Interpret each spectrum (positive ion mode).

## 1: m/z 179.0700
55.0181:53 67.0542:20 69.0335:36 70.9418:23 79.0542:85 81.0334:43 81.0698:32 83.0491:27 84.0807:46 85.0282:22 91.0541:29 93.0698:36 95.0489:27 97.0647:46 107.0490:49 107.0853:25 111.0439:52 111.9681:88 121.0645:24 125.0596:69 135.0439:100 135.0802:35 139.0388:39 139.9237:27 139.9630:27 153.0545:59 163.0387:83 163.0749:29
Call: Mass differences fit CO2 to 135.0802, C3H2O3 to 93.0698. Fragments with one fitting formula: 153.0545 C8H9O3+, 139.0388 C7H7O3+, 135.0802 C9H11O+, 125.0596 C7H9O2+, 121.0645 C8H9O+, 111.0439 C6H7O2+, 107.0853 C8H11+, 107.0490 C7H7O+, 97.0647 C6H9O+, 95.0489 C6H7O+, 93.0698 C7H9+, 91.0541 C7H7+, 85.0282 C4H5O2+, 83.0491 C5H7O+, 81.0698 C6H9+, 81.0334 C5H5O+, 79.0542 C6H7+, 69.0335 C4H5O+, 67.0542 C5H7+, 55.0181 C3H3O+. Formula: undetermined. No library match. RT 0.9 min.

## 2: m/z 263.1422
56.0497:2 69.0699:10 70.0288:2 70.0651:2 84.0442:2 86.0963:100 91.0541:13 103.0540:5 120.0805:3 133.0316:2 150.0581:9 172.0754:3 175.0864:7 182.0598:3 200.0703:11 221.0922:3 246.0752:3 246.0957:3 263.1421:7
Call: [M+H]+ of C11H22N2O3S; probably Leu-met, CSCCC(NC(=O)C(N)CC(C)C)C(=O)O or a near isomer. Class: Carboxylic acids and derivatives. RT 0.9 min.
Chance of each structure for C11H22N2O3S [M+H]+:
  Leu-met, CSCCC(NC(=O)C(N)CC(C)C)C(=O)O: 0.18
  H-Ile-Met-OH, CCC(C)C(N)C(=O)NC(CCSC)C(=O)O: 0.10
  not listed: 0.72
Peak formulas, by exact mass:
  m/z 263.1421 C11H23N2O3S+ precursor
  m/z 150.0581 C5H12NO2S+ loss of C6H11NO
  m/z 103.0540 C8H7+ loss of C3H16N2O3S
  m/z 91.0541 C7H7+ loss of C4H16N2O3S
  m/z 86.0963 C5H12N+ loss of C6H11NO3S
  m/z 69.0699 C5H9+ loss of C6H14N2O3S

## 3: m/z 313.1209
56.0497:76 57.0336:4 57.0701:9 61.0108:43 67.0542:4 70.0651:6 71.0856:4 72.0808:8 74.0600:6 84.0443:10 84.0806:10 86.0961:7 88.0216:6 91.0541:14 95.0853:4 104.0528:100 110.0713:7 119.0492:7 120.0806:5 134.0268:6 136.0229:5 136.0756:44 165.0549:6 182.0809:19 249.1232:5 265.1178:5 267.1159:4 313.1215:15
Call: [M+H]+ of C14H20N2O4S; probably Methionyl-tyrosine, CSCCC(N)C(=O)NC(Cc1ccc(O)cc1)C(=O)O or a near isomer. Class: Carboxylic acids and derivatives. RT 0.9 min.
Chance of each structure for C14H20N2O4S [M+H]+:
  Methionyl-tyrosine, CSCCC(N)C(=O)NC(Cc1ccc(O)cc1)C(=O)O: 0.76
  not listed: 0.24
Peak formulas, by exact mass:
  m/z 313.1215 C14H21N2O4S+ precursor
  m/z 267.1159 C13H19N2O2S+ loss of CH2O2
  m/z 265.1178 C13H17N2O4+ loss of CH4S
  m/z 249.1232 C13H17N2O3+ loss of CH4OS
  m/z 182.0809 C9H12NO3+ loss of C5H9NOS
  m/z 165.0549 C9H9O3+ loss of C5H12N2OS
  m/z 136.0756 C8H10NO+ loss of C6H11NO3S
  m/z 134.0268 C4H8NO2S+ loss of C10H13NO2
  m/z 120.0806 C8H10N+ loss of C6H11NO4S
  m/z 119.0492 C8H7O+ loss of C6H14N2O3S
  m/z 104.0528 C4H10NS+
  m/z 95.0853 C7H11+
  m/z 91.0541 C7H7+
  m/z 88.0216 C3H6NS+
  m/z 86.0961 C5H12N+
  m/z 84.0806 C5H10N+
  m/z 84.0443 C4H6NO+
  m/z 74.0600 C3H8NO+
  m/z 72.0808 C4H10N+
  m/z 71.0856 C5H11+
  m/z 70.0651 C4H8N+
  m/z 67.0542 C5H7+
  m/z 61.0108 C2H5S+
  m/z 57.0701 C4H9+
  m/z 57.0336 C3H5O+
  m/z 56.0497 C3H6N+

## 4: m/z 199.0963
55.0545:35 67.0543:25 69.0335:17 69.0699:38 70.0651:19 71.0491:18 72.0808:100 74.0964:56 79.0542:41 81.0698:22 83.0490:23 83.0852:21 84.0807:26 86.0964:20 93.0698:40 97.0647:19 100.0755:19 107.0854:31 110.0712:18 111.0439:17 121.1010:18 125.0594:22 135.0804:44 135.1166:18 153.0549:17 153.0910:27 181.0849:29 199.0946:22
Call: Mass differences fit H2O to 181.0849, CH2O2 to 153.0910, CH2O2 + H2O to 135.0804, C5H8O4 to 67.0543. Fragments with one fitting formula: 153.0910 C9H13O2+, 153.0549 C8H9O3+, 135.0804 C9H11O+, 125.0594 C7H9O2+, 121.1010 C9H13+, 111.0439 C6H7O2+, 110.0712 C5H8N3+, 107.0854 C8H11+, 97.0647 C6H9O+, 93.0698 C7H9+, 83.0852 C6H11+, 83.0490 C5H7O+, 81.0698 C6H9+, 79.0542 C6H7+, 71.0491 C4H7O+, 70.0651 C4H8N+, 69.0699 C5H9+, 69.0335 C4H5O+, 67.0543 C5H7+, 55.0545 C4H7+. Formula: undetermined. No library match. RT 0.9 min.

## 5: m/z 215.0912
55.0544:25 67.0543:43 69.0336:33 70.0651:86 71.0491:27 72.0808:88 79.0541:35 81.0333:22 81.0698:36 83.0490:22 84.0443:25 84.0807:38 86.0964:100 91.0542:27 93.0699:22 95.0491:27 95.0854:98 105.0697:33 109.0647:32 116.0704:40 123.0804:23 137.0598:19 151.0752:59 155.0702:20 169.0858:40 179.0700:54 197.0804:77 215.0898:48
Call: Mass differences fit H2O to 197.0804, 2 H2O to 179.0700, CH2O2 to 169.0858, CH2O2 + H2O to 151.0752. Fragments with one fitting formula: 155.0702 C8H11O3+, 137.0598 C8H9O2+, 123.0804 C8H11O+, 109.0647 C7H9O+, 105.0697 C8H9+, 95.0854 C7H11+, 95.0491 C6H7O+, 93.0699 C7H9+, 91.0542 C7H7+, 84.0807 C5H10N+, 84.0443 C4H6NO+, 83.0490 C5H7O+, 81.0698 C6H9+, 81.0333 C5H5O+, 79.0541 C6H7+, 72.0808 C4H10N+, 71.0491 C4H7O+, 70.0651 C4H8N+, 69.0336 C4H5O+, 67.0543 C5H7+, 55.0544 C4H7+. Formula: undetermined. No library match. RT 1.0 min.

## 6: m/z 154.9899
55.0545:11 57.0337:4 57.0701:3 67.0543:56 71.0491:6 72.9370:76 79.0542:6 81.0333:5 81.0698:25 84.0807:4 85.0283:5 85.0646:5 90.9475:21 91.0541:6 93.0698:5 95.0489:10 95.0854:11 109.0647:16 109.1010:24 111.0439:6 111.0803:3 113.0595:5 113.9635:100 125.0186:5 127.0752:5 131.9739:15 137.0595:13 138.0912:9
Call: Likely iron adduct ion: FeC4H7N2O+. RT 1.0 min.

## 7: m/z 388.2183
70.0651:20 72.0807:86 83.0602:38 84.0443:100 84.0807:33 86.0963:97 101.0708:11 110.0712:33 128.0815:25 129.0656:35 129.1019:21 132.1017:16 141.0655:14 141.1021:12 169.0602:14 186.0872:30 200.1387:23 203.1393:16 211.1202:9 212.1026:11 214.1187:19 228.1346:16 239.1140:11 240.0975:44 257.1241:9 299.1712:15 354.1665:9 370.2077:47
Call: Tentatively Gln-Gln-Leu, CC(C)CC(NC(=O)C(CCC(N)=O)NC(=O)C(N)CCC(N)=O)C(=O)O or a related isomer (C16H29N5O6, [M+H]+). Class: Polypeptides. RT 1.0 min.
Chance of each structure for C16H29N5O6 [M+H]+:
  Gln-Gln-Leu, CC(C)CC(NC(=O)C(CCC(N)=O)NC(=O)C(N)CCC(N)=O)C(=O)O: 0.43
  Gln-Gln-Ile, CCC(C)C(NC(=O)C(CCC(N)=O)NC(=O)C(N)CCC(N)=O)C(=O)O: 0.10
  not listed: 0.47
Peak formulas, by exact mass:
  m/z 370.2077 C16H28N5O5+ loss of H2O
  m/z 299.1712 C13H23N4O4+ loss of C3H7NO2
  m/z 257.1241 C10H17N4O4+ loss of C6H13NO2
  m/z 240.0975 C10H14N3O4+ loss of C6H16N2O2
  m/z 239.1140 C10H15N4O3+ loss of C6H15NO3
  m/z 228.1346 C10H18N3O3+ loss of C6H12N2O3
  m/z 214.1187 C9H16N3O3+ loss of C7H14N2O3
  m/z 212.1026 C9H14N3O3+ loss of C7H16N2O3
  m/z 203.1393 C9H19N2O3+ loss of C7H11N3O3
  m/z 200.1387 C9H18N3O2+ loss of C7H12N2O4
  m/z 186.0872 C7H12N3O3+
  m/z 169.0602 C7H9N2O3+
  m/z 141.1021 C7H13N2O+
  m/z 141.0655 C6H9N2O2+
  m/z 132.1017 C6H14NO2+
  m/z 129.1019 C6H13N2O+
  m/z 129.0656 C5H9N2O2+
  m/z 128.0815 C5H10N3O+
  m/z 110.0712 C5H8N3+
  m/z 101.0708 C4H9N2O+
  m/z 86.0963 C5H12N+
  m/z 84.0807 C5H10N+
  m/z 84.0443 C4H6NO+
  m/z 83.0602 C4H7N2+
  m/z 72.0807 C4H10N+
  m/z 70.0651 C4H8N+

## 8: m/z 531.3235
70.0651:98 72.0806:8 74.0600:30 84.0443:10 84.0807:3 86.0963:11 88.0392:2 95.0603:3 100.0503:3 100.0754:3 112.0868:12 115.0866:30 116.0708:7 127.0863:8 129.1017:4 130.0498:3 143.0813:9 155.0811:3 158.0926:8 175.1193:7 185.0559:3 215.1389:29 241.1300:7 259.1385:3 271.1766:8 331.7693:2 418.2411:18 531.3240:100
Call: Likely formula C22H42N8O7 ([M+H]+, ion C22H43N8O7+). RT 1.0 min.
Chance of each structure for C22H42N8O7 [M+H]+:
  CC(C)CC(NC(=O)C(CCCNC(=N)N)NC(=O)C(NC(=O)C(C)NC(=O)C(C)N)C(C)O)C(=O)O (in silico): 0.08
  CCC(C)C(NC(=O)C(CCCNC(=N)N)NC(=O)C(NC(=O)C(C)NC(=O)C(C)N)C(C)O)C(=O)O (in silico): 0.04
  not listed: 0.88
Peak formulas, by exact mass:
  m/z 531.3240 C22H43N8O7+ precursor
  m/z 418.2411 C16H32N7O6+ loss of C6H11NO
  m/z 271.1766 C12H23N4O3+
  m/z 241.1300 C10H17N4O3+
  m/z 215.1389 C10H19N2O3+
  m/z 175.1193 C6H15N4O2+
  m/z 158.0926 C6H12N3O2+
  m/z 143.0813 C6H11N2O2+
  m/z 127.0863 C6H11N2O+
  m/z 116.0708 C5H10NO2+
  m/z 115.0866 C5H11N2O+
  m/z 112.0868 C5H10N3+
  m/z 86.0963 C5H12N+
  m/z 84.0443 C4H6NO+
  m/z 74.0600 C3H8NO+
  m/z 72.0806 C4H10N+
  m/z 70.0651 C4H8N+

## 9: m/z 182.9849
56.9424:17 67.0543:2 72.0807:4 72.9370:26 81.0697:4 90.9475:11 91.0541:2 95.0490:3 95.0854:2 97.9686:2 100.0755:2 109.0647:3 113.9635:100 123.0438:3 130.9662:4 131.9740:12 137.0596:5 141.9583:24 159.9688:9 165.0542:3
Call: Likely inorganic or metal-containing ion. RT 1.0 min.

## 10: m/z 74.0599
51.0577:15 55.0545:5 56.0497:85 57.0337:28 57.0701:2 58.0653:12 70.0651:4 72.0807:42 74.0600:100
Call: Composition C3H8NO+; not identified further. May be an in-source fragment. RT 1.0 min.
Peak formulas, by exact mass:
  m/z 74.0600 C3H8NO+ precursor
  m/z 57.0337 C3H5O+ loss of NH3
  m/z 56.0497 C3H6N+ loss of H2O

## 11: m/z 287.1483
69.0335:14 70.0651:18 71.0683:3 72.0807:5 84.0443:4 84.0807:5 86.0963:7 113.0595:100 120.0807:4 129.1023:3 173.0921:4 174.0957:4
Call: Fragments with one fitting formula: 113.0595 C6H9O2+, 86.0963 C5H12N+, 84.0807 C5H10N+, 70.0651 C4H8N+, 69.0335 C4H5O+. Formula: undetermined. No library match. RT 1.0 min.

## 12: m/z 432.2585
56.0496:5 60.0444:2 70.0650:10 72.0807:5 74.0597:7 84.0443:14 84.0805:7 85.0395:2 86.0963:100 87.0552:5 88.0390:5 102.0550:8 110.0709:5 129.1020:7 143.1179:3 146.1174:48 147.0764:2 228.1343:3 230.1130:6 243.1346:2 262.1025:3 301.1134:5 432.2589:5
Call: Fragments with one fitting formula: 146.1174 C7H16NO2+, 129.1020 C6H13N2O+, 102.0550 C4H8NO2+, 86.0963 C5H12N+, 84.0805 C5H10N+, 84.0443 C4H6NO+, 74.0597 C3H8NO+, 72.0807 C4H10N+, 70.0650 C4H8N+. Formula: undetermined. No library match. RT 1.1 min.

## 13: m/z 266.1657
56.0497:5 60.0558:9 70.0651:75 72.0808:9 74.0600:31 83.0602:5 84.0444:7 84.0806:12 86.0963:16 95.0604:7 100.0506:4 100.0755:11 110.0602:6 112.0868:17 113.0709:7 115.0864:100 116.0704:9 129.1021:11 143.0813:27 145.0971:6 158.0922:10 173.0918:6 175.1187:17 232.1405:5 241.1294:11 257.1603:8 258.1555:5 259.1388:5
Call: Fragments with one fitting formula: 145.0971 C6H13N2O2+, 129.1021 C6H13N2O+, 115.0864 C5H11N2O+, 95.0604 C5H7N2+, 86.0963 C5H12N+, 84.0806 C5H10N+, 72.0808 C4H10N+, 70.0651 C4H8N+, 56.0497 C3H6N+. Formula: undetermined. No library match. RT 1.1 min.

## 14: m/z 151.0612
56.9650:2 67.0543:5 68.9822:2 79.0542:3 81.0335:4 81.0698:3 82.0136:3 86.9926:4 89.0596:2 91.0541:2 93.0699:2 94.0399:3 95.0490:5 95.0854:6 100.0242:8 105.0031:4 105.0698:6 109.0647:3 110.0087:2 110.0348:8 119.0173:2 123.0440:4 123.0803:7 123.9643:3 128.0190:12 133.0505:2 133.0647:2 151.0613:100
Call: Composition C6H7N4O+; not identified further. RT 1.1 min.

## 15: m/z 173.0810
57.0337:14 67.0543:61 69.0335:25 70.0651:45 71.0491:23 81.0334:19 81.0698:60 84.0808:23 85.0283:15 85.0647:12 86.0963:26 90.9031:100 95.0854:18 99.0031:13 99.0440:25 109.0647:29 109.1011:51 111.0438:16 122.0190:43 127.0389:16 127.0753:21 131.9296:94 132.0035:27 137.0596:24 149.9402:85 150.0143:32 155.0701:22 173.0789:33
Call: Mass differences fit H2O to 155.0701, 2 H2O to 137.0596, CH2O2 to 127.0753, CH2O2 + H2O to 109.0647. Fragments with one fitting formula: 155.0701 C8H11O3+, 127.0753 C7H11O2+, 127.0389 C6H7O3+, 111.0438 C6H7O2+, 109.0647 C7H9O+, 99.0440 C5H7O2+, 95.0854 C7H11+, 85.0647 C5H9O+, 85.0283 C4H5O2+, 81.0698 C6H9+, 81.0334 C5H5O+, 71.0491 C4H7O+, 70.0651 C4H8N+, 69.0335 C4H5O+, 67.0543 C5H7+, 57.0337 C3H5O+. Formula: undetermined. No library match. RT 1.1 min.

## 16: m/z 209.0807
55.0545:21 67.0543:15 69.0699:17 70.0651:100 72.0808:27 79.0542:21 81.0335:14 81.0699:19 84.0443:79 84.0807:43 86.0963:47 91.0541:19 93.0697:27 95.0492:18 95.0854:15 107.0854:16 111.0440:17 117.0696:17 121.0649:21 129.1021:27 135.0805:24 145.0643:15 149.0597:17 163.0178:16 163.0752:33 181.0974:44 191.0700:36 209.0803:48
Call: Mass differences fit H2O to 191.0700, CH2O2 to 163.0752, C2H4O2 to 149.0597, C2H2O3 to 135.0805. Fragments with one fitting formula: 135.0805 C9H11O+, 129.1021 C6H13N2O+, 121.0649 C8H9O+, 117.0696 C9H9+, 111.0440 C6H7O2+, 107.0854 C8H11+, 95.0854 C7H11+, 95.0492 C6H7O+, 93.0697 C7H9+, 91.0541 C7H7+, 84.0443 C4H6NO+, 81.0699 C6H9+, 81.0335 C5H5O+, 79.0542 C6H7+, 72.0808 C4H10N+, 70.0651 C4H8N+, 69.0699 C5H9+, 67.0543 C5H7+, 55.0545 C4H7+. Formula: undetermined. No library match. RT 1.1 min.

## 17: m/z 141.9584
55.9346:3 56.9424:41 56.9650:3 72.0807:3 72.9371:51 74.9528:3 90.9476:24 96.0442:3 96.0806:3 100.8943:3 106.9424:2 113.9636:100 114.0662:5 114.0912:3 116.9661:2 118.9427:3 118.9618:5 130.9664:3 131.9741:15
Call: Likely inorganic or metal-containing ion. RT 1.1 min.

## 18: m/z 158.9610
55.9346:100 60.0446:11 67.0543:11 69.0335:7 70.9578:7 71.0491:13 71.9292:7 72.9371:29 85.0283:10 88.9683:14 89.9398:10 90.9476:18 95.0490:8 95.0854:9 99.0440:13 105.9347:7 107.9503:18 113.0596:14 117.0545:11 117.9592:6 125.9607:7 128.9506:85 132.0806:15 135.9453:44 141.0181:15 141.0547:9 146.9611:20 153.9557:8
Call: Likely inorganic or metal-containing ion. RT 1.1 min.

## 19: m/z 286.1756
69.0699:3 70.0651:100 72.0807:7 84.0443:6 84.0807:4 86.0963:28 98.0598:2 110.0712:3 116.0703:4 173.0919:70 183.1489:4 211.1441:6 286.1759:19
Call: Tentatively Ile-Pro-Gly, CCC(C)C(N)C(=O)N1CCCC1C(=O)NCC(=O)O or a related isomer (C13H23N3O4, [M+H]+). Class: Carboxylic acids and derivatives. RT 1.1 min.
Chance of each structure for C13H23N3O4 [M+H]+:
  Leu-Pro-Gly, CC(C)CC(N)C(=O)N1CCCC1C(=O)NCC(=O)O: 0.30
  Ile-Pro-Gly, CCC(C)C(N)C(=O)N1CCCC1C(=O)NCC(=O)O: 0.10
  not listed: 0.60
Peak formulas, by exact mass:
  m/z 286.1759 C13H24N3O4+ precursor
  m/z 211.1441 C11H19N2O2+ loss of C2H5NO2
  m/z 173.0919 C7H13N2O3+ loss of C6H11NO
  m/z 116.0703 C5H10NO2+ loss of C8H14N2O2
  m/z 86.0963 C5H12N+
  m/z 84.0443 C4H6NO+
  m/z 72.0807 C4H10N+
  m/z 70.0651 C4H8N+

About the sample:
Organism: Mus musculus
Acquired on: Q Exactive
Sample: method: C8 reverse phase, positive ESI, Q Exactive Plus, ddMS2; material: stomach tissue
Dataset: Mice GIMap Stomach Positive
